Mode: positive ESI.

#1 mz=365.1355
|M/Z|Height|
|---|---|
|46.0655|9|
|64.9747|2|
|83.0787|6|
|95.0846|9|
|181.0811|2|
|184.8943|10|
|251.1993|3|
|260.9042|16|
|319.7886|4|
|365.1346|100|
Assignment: By mass alone: 95.0846 C7H11+, 46.0655 C2H8N+.

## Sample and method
Source: Homo sapiens
Acquired on: 6545 Q-TOF LC/MS
Dataset: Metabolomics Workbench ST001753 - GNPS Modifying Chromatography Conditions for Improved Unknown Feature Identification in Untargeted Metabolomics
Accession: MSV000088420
